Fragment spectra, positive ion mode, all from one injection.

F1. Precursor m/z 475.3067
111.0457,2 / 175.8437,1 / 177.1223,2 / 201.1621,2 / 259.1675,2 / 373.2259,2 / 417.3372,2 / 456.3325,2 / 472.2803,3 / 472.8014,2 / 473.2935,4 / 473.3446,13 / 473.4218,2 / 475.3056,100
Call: Best ion formula, uncertain: C28H43O6+. This scan alone may not settle the call. Retention time: 6.2 min.

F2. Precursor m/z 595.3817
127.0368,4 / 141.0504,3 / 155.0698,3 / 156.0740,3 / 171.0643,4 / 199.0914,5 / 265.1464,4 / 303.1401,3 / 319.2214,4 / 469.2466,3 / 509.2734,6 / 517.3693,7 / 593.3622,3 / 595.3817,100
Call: Ion formula C31H56NaO9+; adduct and structure open. This scan alone may not settle the call. Retention time: 6.1 min.

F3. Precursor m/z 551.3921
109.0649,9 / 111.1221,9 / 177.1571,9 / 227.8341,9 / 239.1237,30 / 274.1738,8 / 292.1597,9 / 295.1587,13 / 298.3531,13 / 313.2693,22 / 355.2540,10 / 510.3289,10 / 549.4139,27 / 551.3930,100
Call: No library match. No formula scored well. Retention time: 8.1 min.

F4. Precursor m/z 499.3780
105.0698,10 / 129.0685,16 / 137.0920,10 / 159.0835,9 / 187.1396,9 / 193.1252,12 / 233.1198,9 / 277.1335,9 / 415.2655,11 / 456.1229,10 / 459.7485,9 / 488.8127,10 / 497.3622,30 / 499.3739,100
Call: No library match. No formula scored well. Small ions: 105.0698 C8H9+. Retention time: 6.6 min.

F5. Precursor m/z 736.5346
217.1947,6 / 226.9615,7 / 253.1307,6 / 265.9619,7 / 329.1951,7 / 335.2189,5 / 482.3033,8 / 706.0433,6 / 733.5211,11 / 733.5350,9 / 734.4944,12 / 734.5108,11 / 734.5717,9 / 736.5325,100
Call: Ion formula C40H75NNaO9+; adduct and structure open. This ion alone may not settle the call. Retention time: 8.1 min.

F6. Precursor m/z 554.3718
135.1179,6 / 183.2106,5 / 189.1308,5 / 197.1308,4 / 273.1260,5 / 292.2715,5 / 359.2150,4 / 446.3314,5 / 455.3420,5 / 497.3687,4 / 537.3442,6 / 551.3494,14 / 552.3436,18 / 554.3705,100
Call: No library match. No formula scored well. Mass differences fit NH3 to 537.3442. Retention time: 6.5 min.

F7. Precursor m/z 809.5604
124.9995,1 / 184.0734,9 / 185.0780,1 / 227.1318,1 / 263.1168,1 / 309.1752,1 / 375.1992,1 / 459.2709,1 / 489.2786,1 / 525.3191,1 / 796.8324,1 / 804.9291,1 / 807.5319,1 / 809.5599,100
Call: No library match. No formula scored well. Retention time: 6.7 min.

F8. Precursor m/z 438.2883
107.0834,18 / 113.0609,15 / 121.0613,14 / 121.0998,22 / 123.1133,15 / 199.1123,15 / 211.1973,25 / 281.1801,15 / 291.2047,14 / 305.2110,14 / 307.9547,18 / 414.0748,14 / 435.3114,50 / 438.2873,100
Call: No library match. No formula scored well. Retention time: 6.7 min.

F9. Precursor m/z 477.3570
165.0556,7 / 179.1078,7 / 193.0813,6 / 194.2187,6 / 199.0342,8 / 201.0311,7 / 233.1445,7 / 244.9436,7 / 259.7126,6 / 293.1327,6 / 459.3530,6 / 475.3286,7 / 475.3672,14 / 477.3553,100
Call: Best ion formula, uncertain: C29H49O5+. Retention time: 7.9 min.

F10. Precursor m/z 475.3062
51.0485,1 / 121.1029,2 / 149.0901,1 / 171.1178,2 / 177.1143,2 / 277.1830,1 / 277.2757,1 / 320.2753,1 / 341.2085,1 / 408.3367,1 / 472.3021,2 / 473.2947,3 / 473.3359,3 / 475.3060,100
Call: Best ion formula, uncertain: C28H43O6+. This scan alone may not settle the call. Retention time: 6.2 min.

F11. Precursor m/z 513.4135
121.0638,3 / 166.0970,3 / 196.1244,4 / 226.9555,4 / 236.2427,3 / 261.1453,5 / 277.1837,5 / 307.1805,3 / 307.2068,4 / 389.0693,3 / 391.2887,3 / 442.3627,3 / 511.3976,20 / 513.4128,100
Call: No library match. No formula scored well. Small ions: 166.0970 C8H12N3O+. Retention time: 8.1 min.

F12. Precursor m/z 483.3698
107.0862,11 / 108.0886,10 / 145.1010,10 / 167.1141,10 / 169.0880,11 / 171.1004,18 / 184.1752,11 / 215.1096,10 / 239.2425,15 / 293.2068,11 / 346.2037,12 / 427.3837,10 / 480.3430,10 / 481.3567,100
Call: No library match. No formula scored well. Small ions: 145.1010 C11H13+, 107.0862 C8H11+. Retention time: 7.3 min.

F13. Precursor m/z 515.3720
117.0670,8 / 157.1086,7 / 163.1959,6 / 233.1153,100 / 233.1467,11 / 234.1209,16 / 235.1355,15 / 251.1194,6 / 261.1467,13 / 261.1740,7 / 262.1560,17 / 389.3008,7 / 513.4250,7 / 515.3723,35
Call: Best ion formula, uncertain: C32H51O5+. Retention time: 7.9 min.

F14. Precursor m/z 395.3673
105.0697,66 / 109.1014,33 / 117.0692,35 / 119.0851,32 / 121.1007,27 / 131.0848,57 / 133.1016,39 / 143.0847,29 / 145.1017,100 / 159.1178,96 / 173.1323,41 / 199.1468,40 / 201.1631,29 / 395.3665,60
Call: Ion C29H47+, likely [M+H-2H2O]+ of C29H50O2; structure open. Retention time: 6.7 min.
Peak formulas, by exact mass: 395.3665 C29H47+ precursor; 201.1631 C15H21+; 199.1468 C15H19+; 173.1323 C13H17+; 145.1017 C11H13+; 143.0847 C11H11+; 133.1016 C10H13+; 131.0848 C10H11+; 121.1007 C9H13+; 119.0851 C9H11+; 117.0692 C9H9+; 109.1014 C8H13+; 105.0697 C8H9+

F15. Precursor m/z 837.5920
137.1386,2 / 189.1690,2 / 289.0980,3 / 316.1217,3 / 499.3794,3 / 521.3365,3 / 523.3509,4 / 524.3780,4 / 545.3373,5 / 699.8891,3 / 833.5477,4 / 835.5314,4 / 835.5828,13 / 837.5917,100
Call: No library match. No formula scored well. Retention time: 7.3 min.

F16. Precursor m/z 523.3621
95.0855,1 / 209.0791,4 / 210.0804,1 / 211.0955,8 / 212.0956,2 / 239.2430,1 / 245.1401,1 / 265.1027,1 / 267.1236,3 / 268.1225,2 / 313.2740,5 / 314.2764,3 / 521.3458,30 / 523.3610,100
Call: Ion formula C28H52NaO7+; adduct and structure open. Retention time: 7.3 min.

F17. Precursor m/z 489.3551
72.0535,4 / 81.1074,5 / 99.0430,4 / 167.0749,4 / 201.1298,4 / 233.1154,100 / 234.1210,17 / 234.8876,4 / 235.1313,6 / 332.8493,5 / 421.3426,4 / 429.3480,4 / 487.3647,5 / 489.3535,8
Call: Best ion formula, uncertain: C30H49O5+. This scan alone may not settle the call. Retention time: 7.9 min.

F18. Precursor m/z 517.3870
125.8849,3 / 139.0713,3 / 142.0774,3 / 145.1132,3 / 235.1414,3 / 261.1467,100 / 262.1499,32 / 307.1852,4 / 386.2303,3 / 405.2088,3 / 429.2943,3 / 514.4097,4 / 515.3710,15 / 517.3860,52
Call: Ion C30H54NaO5+, likely [M+Na]+ of C30H54O5; structure open. This scan alone may not settle the call. Retention time: 8.0 min.

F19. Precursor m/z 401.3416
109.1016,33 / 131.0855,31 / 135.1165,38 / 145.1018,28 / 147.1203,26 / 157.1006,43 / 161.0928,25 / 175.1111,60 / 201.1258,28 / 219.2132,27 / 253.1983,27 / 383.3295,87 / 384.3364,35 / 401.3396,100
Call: Ion C27H45O2+, likely [M+H]+ of C27H44O2; structure open. Retention time: 7.7 min.

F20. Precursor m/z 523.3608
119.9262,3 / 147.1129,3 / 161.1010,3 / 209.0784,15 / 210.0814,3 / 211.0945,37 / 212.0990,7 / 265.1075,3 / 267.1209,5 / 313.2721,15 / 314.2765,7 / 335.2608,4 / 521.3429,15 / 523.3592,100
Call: Best ion formula, uncertain: C28H52NaO7+. Retention time: 7.3 min.
Peak formulas, by exact mass: 523.3592 C28H52NaO7+ precursor; 313.2721 C19H37O3+; 211.0945 C9H16NaO4+; 209.0784 C9H14NaO4+

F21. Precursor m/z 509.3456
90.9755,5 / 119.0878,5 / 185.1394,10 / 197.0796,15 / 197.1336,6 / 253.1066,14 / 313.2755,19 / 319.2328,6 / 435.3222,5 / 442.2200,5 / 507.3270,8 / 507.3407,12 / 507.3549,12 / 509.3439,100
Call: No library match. No formula scored well. Retention time: 7.2 min.

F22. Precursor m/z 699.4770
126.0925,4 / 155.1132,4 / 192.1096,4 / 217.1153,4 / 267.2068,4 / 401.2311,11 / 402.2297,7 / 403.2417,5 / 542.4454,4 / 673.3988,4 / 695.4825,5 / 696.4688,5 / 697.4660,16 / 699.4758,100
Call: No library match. No formula scored well. Retention time: 7.4 min.

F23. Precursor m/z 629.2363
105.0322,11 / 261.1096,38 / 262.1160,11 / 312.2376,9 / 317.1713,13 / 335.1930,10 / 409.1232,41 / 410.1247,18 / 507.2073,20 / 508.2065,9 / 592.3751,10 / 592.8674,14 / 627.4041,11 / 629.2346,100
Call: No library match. No formula scored well. Retention time: 6.5 min.

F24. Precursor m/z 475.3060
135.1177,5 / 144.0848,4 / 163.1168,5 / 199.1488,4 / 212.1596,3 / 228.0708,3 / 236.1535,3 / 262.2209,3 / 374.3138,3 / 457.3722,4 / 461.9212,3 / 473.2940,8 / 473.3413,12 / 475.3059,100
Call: Best ion formula, uncertain: C28H43O6+. Retention time: 6.1 min.

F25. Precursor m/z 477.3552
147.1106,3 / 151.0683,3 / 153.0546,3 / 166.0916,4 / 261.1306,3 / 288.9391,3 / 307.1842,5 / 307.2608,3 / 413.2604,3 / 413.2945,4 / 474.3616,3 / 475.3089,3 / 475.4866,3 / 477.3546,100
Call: Best ion formula, uncertain: C29H49O5+. This scan alone may not settle the call. Retention time: 7.9 min.

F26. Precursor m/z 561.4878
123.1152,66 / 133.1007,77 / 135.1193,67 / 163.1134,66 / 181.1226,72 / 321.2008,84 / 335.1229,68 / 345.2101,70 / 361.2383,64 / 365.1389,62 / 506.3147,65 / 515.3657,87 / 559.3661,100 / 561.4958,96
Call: Best ion formula, uncertain: C36H65O4+. Much of the strong signal is not assigned to this ion. Retention time: 6.0 min.

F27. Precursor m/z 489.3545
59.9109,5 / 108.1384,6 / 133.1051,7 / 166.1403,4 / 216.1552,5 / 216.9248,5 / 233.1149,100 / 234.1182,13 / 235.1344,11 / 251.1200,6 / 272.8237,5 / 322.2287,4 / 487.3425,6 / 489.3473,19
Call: Best ion formula, uncertain: C30H49O5+. This scan alone may not settle the call. Retention time: 7.8 min.

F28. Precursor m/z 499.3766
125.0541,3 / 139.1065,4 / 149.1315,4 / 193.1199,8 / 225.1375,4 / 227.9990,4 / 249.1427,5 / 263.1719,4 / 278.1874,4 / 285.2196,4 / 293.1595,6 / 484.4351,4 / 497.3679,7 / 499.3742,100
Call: Best ion formula, uncertain: C30H52NaO4+. This scan alone may not settle the call. Retention time: 7.5 min.

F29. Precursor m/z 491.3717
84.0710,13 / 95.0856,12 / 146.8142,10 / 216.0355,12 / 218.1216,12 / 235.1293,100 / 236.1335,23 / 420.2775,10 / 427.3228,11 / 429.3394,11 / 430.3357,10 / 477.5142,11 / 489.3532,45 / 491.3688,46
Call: Ion formula C30H51O5+; adduct and structure open. This scan alone may not settle the call. Much of the strong signal is not assigned to this ion. Retention time: 7.8 min.

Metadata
Organism listed for the study: Homo sapiens
Instrument: maXis
Study design: Swab samples were collected from a laptop surface and analysed by LC-MS/MS to profile surface chemistry.
Preparation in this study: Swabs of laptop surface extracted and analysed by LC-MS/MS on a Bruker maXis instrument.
Setting: laptop surface
Material: laptop surface swab
Study: laptop v3
